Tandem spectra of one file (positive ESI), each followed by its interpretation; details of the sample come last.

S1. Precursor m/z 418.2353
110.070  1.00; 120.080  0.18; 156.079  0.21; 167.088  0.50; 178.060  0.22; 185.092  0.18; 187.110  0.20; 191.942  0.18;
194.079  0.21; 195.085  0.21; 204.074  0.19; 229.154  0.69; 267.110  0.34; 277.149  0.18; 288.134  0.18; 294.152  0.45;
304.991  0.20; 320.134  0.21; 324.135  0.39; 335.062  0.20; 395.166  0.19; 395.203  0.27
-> Small ions: 120.080 C8H10N+, 110.070 C5H8N3+. It comes off at 233 s.

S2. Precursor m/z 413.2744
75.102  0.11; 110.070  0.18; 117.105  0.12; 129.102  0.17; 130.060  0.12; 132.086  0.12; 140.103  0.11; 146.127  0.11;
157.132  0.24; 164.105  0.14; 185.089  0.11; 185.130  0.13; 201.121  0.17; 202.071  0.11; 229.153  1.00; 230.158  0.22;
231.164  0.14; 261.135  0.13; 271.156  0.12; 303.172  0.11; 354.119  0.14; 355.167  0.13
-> Small ions: 129.102 C6H13N2O+, 110.070 C5H8N3+. It comes off at 238 s.

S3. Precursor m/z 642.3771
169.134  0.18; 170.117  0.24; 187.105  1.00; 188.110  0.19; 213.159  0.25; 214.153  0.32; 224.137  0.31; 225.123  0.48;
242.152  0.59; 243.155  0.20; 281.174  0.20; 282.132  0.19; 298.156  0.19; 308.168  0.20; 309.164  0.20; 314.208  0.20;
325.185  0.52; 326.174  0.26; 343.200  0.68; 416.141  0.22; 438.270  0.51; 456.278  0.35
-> Ion formula probably C29H52N7O9+. This scan alone may not settle the call. (p = 0.62). It comes off at 238 s.
Fragment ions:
- 416.141 C15H22N5O9+
- 343.200 C20H27N2O3+
- 326.174 C20H24NO3+
- 298.156 C22H20N+
- 242.152 C16H20NO+
- 225.123 C11H17N2O3+
- 224.137 C11H18N3O2+
- 213.159 C11H21N2O2+
- 170.117 C9H16NO2+

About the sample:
Organisms in the study include: Homo sapiens, Rattus norvegicus
Mass spectrometer: maXis
Preparation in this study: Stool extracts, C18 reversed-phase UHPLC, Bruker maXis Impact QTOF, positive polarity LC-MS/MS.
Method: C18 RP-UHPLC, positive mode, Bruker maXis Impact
Material: stool
Project: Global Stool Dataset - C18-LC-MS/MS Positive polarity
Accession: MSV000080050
